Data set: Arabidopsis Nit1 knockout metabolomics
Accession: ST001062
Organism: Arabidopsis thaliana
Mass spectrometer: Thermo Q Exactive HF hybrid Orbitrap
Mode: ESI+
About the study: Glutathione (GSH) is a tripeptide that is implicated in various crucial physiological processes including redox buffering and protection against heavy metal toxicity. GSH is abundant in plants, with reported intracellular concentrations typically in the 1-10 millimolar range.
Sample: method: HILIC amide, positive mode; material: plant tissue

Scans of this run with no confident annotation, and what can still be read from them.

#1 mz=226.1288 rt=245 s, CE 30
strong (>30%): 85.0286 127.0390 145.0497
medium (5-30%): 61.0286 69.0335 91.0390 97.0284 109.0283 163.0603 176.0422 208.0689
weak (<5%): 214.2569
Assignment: [M+NH4]+ of C8H16O6; a weak lead is Eleutheroside C, CCOC1OC(CO)C(O)C(O)C1O or something close to it.
Peaks: 61.0286 = C2H5O2+ | 69.0335 = C4H5O+ | 85.0286 = C4H5O2+ | 91.0390 = C3H7O3+ | 97.0284 = C5H5O2+ | 109.0283 = C6H5O2+ | 127.0390 = C6H7O3+ (loss of C2H13NO3) | 145.0497 = C6H9O4+ (loss of C2H11NO2) | 163.0603 = C6H11O5+ (loss of C2H9NO)
Ranked candidates for C8H16O6 [M+NH4]+: Eleutheroside C, CCOC1OC(CO)C(O)C(O)C1O 0.62 | 5-ethoxy-2-(hydroxymethyl)oxane-3,4,5-triol, CCOC1(O)COC(CO)C(O)C1O 0.05 | not listed 0.33

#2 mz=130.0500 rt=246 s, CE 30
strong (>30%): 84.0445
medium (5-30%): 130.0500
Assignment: Composition C5H8NO3+; not identified further. This scan alone may not settle the call.
Peaks: 84.0445 = C4H6NO+ (loss of CH2O2) | 130.0500 = C5H8NO3+ precursor
Ranked candidates for C5H7NO3 [M+H]+: Pyroglutamic acid, O=C1CCC(C(=O)O)N1 0.27 | (3-methyl-4-oxoazetidin-2-yl) formate, CC1C(=O)NC1OC=O 0.04 | not listed 0.69

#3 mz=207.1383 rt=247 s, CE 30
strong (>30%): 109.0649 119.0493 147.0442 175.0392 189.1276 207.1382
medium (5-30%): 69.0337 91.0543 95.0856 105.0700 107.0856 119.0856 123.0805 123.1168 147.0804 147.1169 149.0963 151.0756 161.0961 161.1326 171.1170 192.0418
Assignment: Composition C13H19O2+; not identified further.
Peaks: 69.0337 = C4H5O+ | 91.0543 = C7H7+ | 95.0856 = C7H11+ | 105.0700 = C8H9+ | 107.0856 = C8H11+ | 109.0649 = C7H9O+ (loss of C6H10O) | 119.0493 = C8H7O+ (loss of C5H12O) | 119.0856 = C9H11+ (loss of C4H8O2) | 123.0805 = C8H11O+ (loss of C5H8O) | 123.1168 = C9H15+ (loss of C4H4O2) | 147.0804 = C10H11O+ (loss of C3H8O) | 147.1169 = C11H15+ (loss of C2H4O2) | 149.0963 = C10H13O+ (loss of C3H6O) | 151.0756 = C9H11O2+ (loss of C4H8) | 161.0961 = C11H13O+ (loss of C2H6O) | 161.1326 = C12H17+ (loss of CH2O2) | 171.1170 = C13H15+ (loss of 2 H2O) | 189.1276 = C13H17O+ (loss of H2O) | 207.1382 = C13H19O2+ precursor
Ranked candidates for C13H18O2 [M+H]+: 3,5,5-trimethyl-4-[(E)-3-oxobut-1-enyl]cyclohex-2-en-1-one, CC(=O)C=CC1C(C)=CC(=O)CC1(C)C 0.08 | 4-Oxo-b-ionone, CC(=O)C=CC1=C(C)C(=O)CCC1(C)C 0.03 | not listed 0.89

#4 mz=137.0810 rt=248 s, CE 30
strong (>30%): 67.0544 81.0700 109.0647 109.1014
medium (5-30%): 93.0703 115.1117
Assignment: Composition C5H13O4+; not identified further. This scan alone may not settle the call.

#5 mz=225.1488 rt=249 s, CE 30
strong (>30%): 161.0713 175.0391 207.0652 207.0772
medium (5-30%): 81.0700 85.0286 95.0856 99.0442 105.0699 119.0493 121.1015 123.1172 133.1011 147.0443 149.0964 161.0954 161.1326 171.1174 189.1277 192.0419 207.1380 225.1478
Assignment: C13H21O3+; most likely C13H20O3 as [M+H]+. No structure assigned. The spectrum may be mixed.

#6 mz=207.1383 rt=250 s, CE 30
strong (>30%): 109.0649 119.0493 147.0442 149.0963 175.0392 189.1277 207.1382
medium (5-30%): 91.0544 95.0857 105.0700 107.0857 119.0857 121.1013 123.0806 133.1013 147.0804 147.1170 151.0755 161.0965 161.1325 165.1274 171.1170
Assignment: Composition C13H19O2+; not identified further.
Peaks: 91.0544 = C7H7+ | 95.0857 = C7H11+ | 105.0700 = C8H9+ | 107.0857 = C8H11+ | 109.0649 = C7H9O+ (loss of C6H10O) | 119.0493 = C8H7O+ (loss of C5H12O) | 119.0857 = C9H11+ (loss of C4H8O2) | 121.1013 = C9H13+ (loss of C4H6O2) | 123.0806 = C8H11O+ (loss of C5H8O) | 133.1013 = C10H13+ (loss of C3H6O2) | 147.0804 = C10H11O+ (loss of C3H8O) | 147.1170 = C11H15+ (loss of C2H4O2) | 149.0963 = C10H13O+ (loss of C3H6O) | 151.0755 = C9H11O2+ (loss of C4H8) | 161.0965 = C11H13O+ (loss of C2H6O) | 161.1325 = C12H17+ (loss of CH2O2) | 165.1274 = C11H17O+ (loss of C2H2O) | 171.1170 = C13H15+ (loss of 2 H2O) | 189.1277 = C13H17O+ (loss of H2O) | 207.1382 = C13H19O2+ precursor
Ranked candidates for C13H18O2 [M+H]+: 3,5,5-trimethyl-4-[(E)-3-oxobut-1-enyl]cyclohex-2-en-1-one, CC(=O)C=CC1C(C)=CC(=O)CC1(C)C 0.08 | 4-Oxo-b-ionone, CC(=O)C=CC1=C(C)C(=O)CCC1(C)C 0.03 | not listed 0.89

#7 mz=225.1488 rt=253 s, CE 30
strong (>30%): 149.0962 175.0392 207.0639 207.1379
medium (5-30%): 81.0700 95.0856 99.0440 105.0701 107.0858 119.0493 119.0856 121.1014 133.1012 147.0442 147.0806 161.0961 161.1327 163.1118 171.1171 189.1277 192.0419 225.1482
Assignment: Composition C13H21O3+; not identified further.
Peaks: 81.0700 = C6H9+ | 95.0856 = C7H11+ | 99.0440 = C5H7O2+ | 105.0701 = C8H9+ | 107.0858 = C8H11+ | 119.0493 = C8H7O+ | 119.0856 = C9H11+ | 121.1014 = C9H13+ | 133.1012 = C10H13+ (loss of C3H8O3) | 147.0806 = C10H11O+ (loss of C3H10O2) | 149.0962 = C10H13O+ (loss of C3H8O2) | 161.0961 = C11H13O+ (loss of C2H8O2) | 161.1327 = C12H17+ (loss of CH2O2 + H2O) | 163.1118 = C11H15O+ (loss of C2H6O2) | 171.1171 = C13H15+ (loss of 3 H2O) | 189.1277 = C13H17O+ (loss of 2 H2O) | 207.1379 = C13H19O2+ (loss of H2O) | 225.1482 = C13H21O3+ precursor

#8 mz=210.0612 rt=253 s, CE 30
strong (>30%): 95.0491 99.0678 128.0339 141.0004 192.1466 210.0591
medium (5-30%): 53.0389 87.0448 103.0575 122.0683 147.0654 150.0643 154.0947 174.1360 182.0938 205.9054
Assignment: Ion formula probably C6H12NO7+. This scan alone may not settle the call.

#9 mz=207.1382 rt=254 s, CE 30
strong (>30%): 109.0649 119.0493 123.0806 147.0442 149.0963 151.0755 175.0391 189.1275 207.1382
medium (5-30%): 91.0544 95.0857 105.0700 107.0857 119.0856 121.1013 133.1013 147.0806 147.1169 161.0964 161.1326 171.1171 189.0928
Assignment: C13H19O2+; most likely C13H18O2 as [M+H]+. No structure assigned.
Peaks: 91.0544 = C7H7+ | 95.0857 = C7H11+ | 105.0700 = C8H9+ | 107.0857 = C8H11+ | 109.0649 = C7H9O+ (loss of C6H10O) | 119.0493 = C8H7O+ (loss of C5H12O) | 119.0856 = C9H11+ (loss of C4H8O2) | 121.1013 = C9H13+ (loss of C4H6O2) | 123.0806 = C8H11O+ (loss of C5H8O) | 133.1013 = C10H13+ (loss of C3H6O2) | 147.0806 = C10H11O+ (loss of C3H8O) | 147.1169 = C11H15+ (loss of C2H4O2) | 149.0963 = C10H13O+ (loss of C3H6O) | 151.0755 = C9H11O2+ (loss of C4H8) | 161.0964 = C11H13O+ (loss of C2H6O) | 161.1326 = C12H17+ (loss of CH2O2) | 171.1171 = C13H15+ (loss of 2 H2O) | 189.1275 = C13H17O+ (loss of H2O) | 207.1382 = C13H19O2+ precursor
Ranked candidates for C13H18O2 [M+H]+: CC1=CCC2(O1)C(C)=CC(=O)CC2(C)C 0.08 | 3,5,5-trimethyl-4-[(E)-3-oxobut-1-enyl]cyclohex-2-en-1-one, CC(=O)C=CC1C(C)=CC(=O)CC1(C)C 0.08 | CC1=CC2=CCC(C)(C)C2(O)CC(=O)C1 0.04 | not listed 0.80

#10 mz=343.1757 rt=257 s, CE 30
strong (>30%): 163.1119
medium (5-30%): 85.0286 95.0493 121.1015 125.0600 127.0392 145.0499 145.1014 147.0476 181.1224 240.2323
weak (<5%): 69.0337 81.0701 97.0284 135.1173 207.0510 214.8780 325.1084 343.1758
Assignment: C17H27O7+; most likely C17H26O7 as [M+H]+. No structure assigned.
Peaks: 69.0337 = C4H5O+ | 85.0286 = C4H5O2+ | 95.0493 = C6H7O+ | 121.1015 = C9H13+ | 125.0600 = C7H9O2+ | 127.0392 = C6H7O3+ | 135.1173 = C10H15+ | 145.0499 = C6H9O4+ | 145.1014 = C11H13+ | 163.1119 = C11H15O+ | 181.1224 = C11H17O2+ | 343.1758 = C17H27O7+ precursor
Ranked candidates for C17H26O7 [M+H]+: Jasmolone glucoside, CCC=CCC1=C(C)C(OC2OC(CO)C(O)C(O)C2O)CC1=O 0.13 | not listed 0.87

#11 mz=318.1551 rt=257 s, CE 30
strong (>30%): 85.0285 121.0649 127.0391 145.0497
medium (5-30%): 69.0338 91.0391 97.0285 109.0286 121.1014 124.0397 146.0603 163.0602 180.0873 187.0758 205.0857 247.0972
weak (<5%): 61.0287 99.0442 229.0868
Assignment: [M+NH4]+ of C14H20O7; a weak lead is Salidroside, OCC1OC(OCCc2ccc(O)cc2)C(O)C(O)C1O or something close to it.
Peaks: 61.0287 = C2H5O2+ | 69.0338 = C4H5O+ | 85.0285 = C4H5O2+ | 91.0391 = C3H7O3+ | 97.0285 = C5H5O2+ | 99.0442 = C5H7O2+ | 109.0286 = C6H5O2+ | 121.0649 = C8H9O+ | 121.1014 = C9H13+ | 127.0391 = C6H7O3+ | 145.0497 = C6H9O4+ | 163.0602 = C6H11O5+ | 180.0873 = C6H14NO5+ | 187.0758 = C12H11O2+ | 205.0857 = C12H13O3+ | 247.0972 = C14H15O4+ (loss of H9NO3)
Ranked candidates for C14H20O7 [M+NH4]+: Salidroside, OCC1OC(OCCc2ccc(O)cc2)C(O)C(O)C1O 0.69 | OCCc1ccc(OC2OC(CO)C(O)C(O)C2O)cc1 0.09 | not listed 0.22

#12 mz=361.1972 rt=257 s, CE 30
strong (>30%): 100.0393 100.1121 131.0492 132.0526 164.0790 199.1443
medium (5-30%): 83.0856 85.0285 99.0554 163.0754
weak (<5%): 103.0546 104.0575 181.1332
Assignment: C16H29N2O7+; most likely C16H28N2O7 as [M+H]+. No structure assigned. The spectrum may be mixed.
Peaks: 83.0856 = C6H11+ | 85.0285 = C4H5O2+ | 99.0554 = C4H7N2O+ | 100.0393 = C4H6NO2+ | 100.1121 = C6H14N+ | 103.0546 = C8H7+ | 131.0492 = C9H7O+ | 163.0754 = C10H11O2+ | 199.1443 = C10H19N2O2+

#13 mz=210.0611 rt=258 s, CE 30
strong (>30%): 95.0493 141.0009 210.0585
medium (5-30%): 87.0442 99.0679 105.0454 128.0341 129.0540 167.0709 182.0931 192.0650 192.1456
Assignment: No confident formula. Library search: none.

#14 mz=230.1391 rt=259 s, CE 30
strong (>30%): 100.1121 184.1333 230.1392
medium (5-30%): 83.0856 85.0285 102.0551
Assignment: [M+H]+ of C11H19NO4; best candidate, uncertain: 2-(cyclohexylamino)pentanedioic acid, O=C(O)CCC(NC1CCCCC1)C(=O)O.
Peaks: 83.0856 = C6H11+ | 85.0285 = C4H5O2+ | 100.1121 = C6H14N+ | 102.0551 = C4H8NO2+ | 184.1333 = C10H18NO2+ (loss of CH2O2) | 230.1392 = C11H20NO4+ precursor
Ranked candidates for C11H19NO4 [M+H]+: 2-(cyclohexylamino)pentanedioic acid, O=C(O)CCC(NC1CCCCC1)C(=O)O 0.61 | not listed 0.39

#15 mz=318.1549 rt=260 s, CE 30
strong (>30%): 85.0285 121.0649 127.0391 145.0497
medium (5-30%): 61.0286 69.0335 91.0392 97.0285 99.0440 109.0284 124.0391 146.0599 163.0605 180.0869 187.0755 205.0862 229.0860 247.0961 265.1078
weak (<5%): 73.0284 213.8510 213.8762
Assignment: [M+NH4]+ of C14H20O7; a weak lead is Salidroside, OCC1OC(OCCc2ccc(O)cc2)C(O)C(O)C1O or something close to it.
Peaks: 61.0286 = C2H5O2+ | 69.0335 = C4H5O+ | 73.0284 = C3H5O2+ | 85.0285 = C4H5O2+ | 91.0392 = C3H7O3+ | 97.0285 = C5H5O2+ | 99.0440 = C5H7O2+ | 109.0284 = C6H5O2+ | 121.0649 = C8H9O+ | 127.0391 = C6H7O3+ | 145.0497 = C6H9O4+ | 163.0605 = C6H11O5+ | 180.0869 = C6H14NO5+ | 187.0755 = C12H11O2+ | 205.0862 = C12H13O3+ | 229.0860 = C14H13O3+ (loss of H11NO4) | 247.0961 = C14H15O4+ (loss of H9NO3) | 265.1078 = C14H17O5+ (loss of 2 H2O + NH3)
Ranked candidates for C14H20O7 [M+NH4]+: Salidroside, OCC1OC(OCCc2ccc(O)cc2)C(O)C(O)C1O 0.69 | OCCc1ccc(OC2OC(CO)C(O)C(O)C2O)cc1 0.09 | not listed 0.22

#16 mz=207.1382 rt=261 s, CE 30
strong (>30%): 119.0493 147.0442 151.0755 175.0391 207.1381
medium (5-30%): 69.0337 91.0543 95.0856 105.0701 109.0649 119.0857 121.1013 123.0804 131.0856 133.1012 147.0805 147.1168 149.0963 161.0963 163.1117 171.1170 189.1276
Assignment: Composition C13H19O2+; not identified further.
Peaks: 69.0337 = C4H5O+ | 91.0543 = C7H7+ | 95.0856 = C7H11+ | 105.0701 = C8H9+ | 109.0649 = C7H9O+ (loss of C6H10O) | 119.0493 = C8H7O+ (loss of C5H12O) | 119.0857 = C9H11+ (loss of C4H8O2) | 121.1013 = C9H13+ (loss of C4H6O2) | 123.0804 = C8H11O+ (loss of C5H8O) | 131.0856 = C10H11+ (loss of C3H8O2) | 133.1012 = C10H13+ (loss of C3H6O2) | 147.0805 = C10H11O+ (loss of C3H8O) | 147.1168 = C11H15+ (loss of C2H4O2) | 149.0963 = C10H13O+ (loss of C3H6O) | 151.0755 = C9H11O2+ (loss of C4H8) | 161.0963 = C11H13O+ (loss of C2H6O) | 163.1117 = C11H15O+ (loss of C2H4O) | 171.1170 = C13H15+ (loss of 2 H2O) | 189.1276 = C13H17O+ (loss of H2O) | 207.1381 = C13H19O2+ precursor
Ranked candidates for C13H18O2 [M+H]+: 3,5,5-trimethyl-4-[(E)-3-oxobut-1-enyl]cyclohex-2-en-1-one, CC(=O)C=CC1C(C)=CC(=O)CC1(C)C 0.08 | 4-Oxo-b-ionone, CC(=O)C=CC1=C(C)C(=O)CCC1(C)C 0.03 | not listed 0.89

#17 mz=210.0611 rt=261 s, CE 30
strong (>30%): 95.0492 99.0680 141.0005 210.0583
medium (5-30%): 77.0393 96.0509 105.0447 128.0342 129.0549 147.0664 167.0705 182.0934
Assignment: Low-mass fragments fit 147.0664 C7H7N4+. No confident formula. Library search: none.

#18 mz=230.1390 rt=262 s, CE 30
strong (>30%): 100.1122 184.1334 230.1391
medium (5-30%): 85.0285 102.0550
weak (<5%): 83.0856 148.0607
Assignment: [M+H]+ of C11H19NO4; best candidate, uncertain: 2-(cyclohexylamino)pentanedioic acid, O=C(O)CCC(NC1CCCCC1)C(=O)O.
Peaks: 85.0285 = C4H5O2+ | 100.1122 = C6H14N+ | 102.0550 = C4H8NO2+ | 184.1334 = C10H18NO2+ (loss of CH2O2) | 230.1391 = C11H20NO4+ precursor
Ranked candidates for C11H19NO4 [M+H]+: 2-(cyclohexylamino)pentanedioic acid, O=C(O)CCC(NC1CCCCC1)C(=O)O 0.61 | not listed 0.39

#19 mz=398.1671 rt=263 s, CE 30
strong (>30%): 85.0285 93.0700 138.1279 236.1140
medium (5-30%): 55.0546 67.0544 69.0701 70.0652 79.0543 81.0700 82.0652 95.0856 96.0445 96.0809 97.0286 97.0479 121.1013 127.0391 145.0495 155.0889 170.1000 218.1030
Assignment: [M+H]+ of C16H31NO6S2; a weak lead is 8-methylthiooctylglucosinolate, CSCCCCCCCCC(=NO)SC1OC(CO)C(O)C(O)C1O or something close to it.
Peaks: 55.0546 = C4H7+ | 67.0544 = C5H7+ | 69.0701 = C5H9+ | 70.0652 = C4H8N+ | 79.0543 = C6H7+ | 81.0700 = C6H9+ | 82.0652 = C5H8N+ | 85.0285 = C4H5O2+ | 93.0700 = C7H9+ | 95.0856 = C7H11+ | 96.0445 = C5H6NO+ | 96.0809 = C6H10N+ | 97.0286 = C5H5O2+ | 121.1013 = C9H13+ | 127.0391 = C6H7O3+ | 138.1279 = C9H16N+ | 145.0495 = C6H9O4+ | 155.0889 = C9H15S+ | 170.1000 = C9H16NS+ | 218.1030 = C10H20NS2+ | 236.1140 = C10H22NOS2+
Ranked candidates for C16H31NO6S2 [M+H]+: 8-methylthiooctylglucosinolate, CSCCCCCCCCC(=NO)SC1OC(CO)C(O)C(O)C1O 0.32 | not listed 0.68

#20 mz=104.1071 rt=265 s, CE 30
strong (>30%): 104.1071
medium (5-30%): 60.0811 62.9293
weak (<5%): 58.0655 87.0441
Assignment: Likely Choline, C[N+](C)(C)CCO (C5H14NO, [M]+).

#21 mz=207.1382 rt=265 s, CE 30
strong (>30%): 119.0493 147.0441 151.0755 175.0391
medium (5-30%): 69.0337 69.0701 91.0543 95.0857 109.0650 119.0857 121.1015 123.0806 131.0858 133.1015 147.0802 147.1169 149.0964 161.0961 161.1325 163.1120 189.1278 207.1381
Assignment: Composition C13H19O2+; not identified further.
Peaks: 69.0337 = C4H5O+ | 69.0701 = C5H9+ | 91.0543 = C7H7+ | 95.0857 = C7H11+ | 109.0650 = C7H9O+ (loss of C6H10O) | 119.0493 = C8H7O+ (loss of C5H12O) | 119.0857 = C9H11+ (loss of C4H8O2) | 121.1015 = C9H13+ (loss of C4H6O2) | 123.0806 = C8H11O+ (loss of C5H8O) | 131.0858 = C10H11+ (loss of C3H8O2) | 133.1015 = C10H13+ (loss of C3H6O2) | 147.0802 = C10H11O+ (loss of C3H8O) | 147.1169 = C11H15+ (loss of C2H4O2) | 149.0964 = C10H13O+ (loss of C3H6O) | 151.0755 = C9H11O2+ (loss of C4H8) | 161.0961 = C11H13O+ (loss of C2H6O) | 161.1325 = C12H17+ (loss of CH2O2) | 163.1120 = C11H15O+ (loss of C2H4O) | 189.1278 = C13H17O+ (loss of H2O) | 207.1381 = C13H19O2+ precursor
Ranked candidates for C13H18O2 [M+H]+: 3,5,5-trimethyl-4-[(E)-3-oxobut-1-enyl]cyclohex-2-en-1-one, CC(=O)C=CC1C(C)=CC(=O)CC1(C)C 0.08 | 4-Oxo-b-ionone, CC(=O)C=CC1=C(C)C(=O)CCC1(C)C 0.03 | not listed 0.89

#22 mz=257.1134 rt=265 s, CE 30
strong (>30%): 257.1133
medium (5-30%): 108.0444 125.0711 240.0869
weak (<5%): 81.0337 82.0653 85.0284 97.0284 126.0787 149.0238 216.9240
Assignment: [M+H]+ of C11H16N2O5; best candidate, uncertain: 1-(beta-Ribofuranosyl)-1,4-dihydronicotinamide, NC(=O)C1=CN(C2OC(CO)C(O)C2O)C=CC1.
Peaks: 81.0337 = C5H5O+ | 82.0653 = C5H8N+ | 97.0284 = C5H5O2+ | 108.0444 = C6H6NO+ | 125.0711 = C6H9N2O+ | 149.0238 = C8H5O3+ | 240.0869 = C11H14NO5+ (loss of NH3) | 257.1133 = C11H17N2O5+ precursor
Ranked candidates for C11H16N2O5 [M+H]+: 1-(beta-Ribofuranosyl)-1,4-dihydronicotinamide, NC(=O)C1=CN(C2OC(CO)C(O)C2O)C=CC1 0.59 | NC(=O)C1=CN(C2(O)COC(CO)C2O)C=CC1 0.03 | not listed 0.38
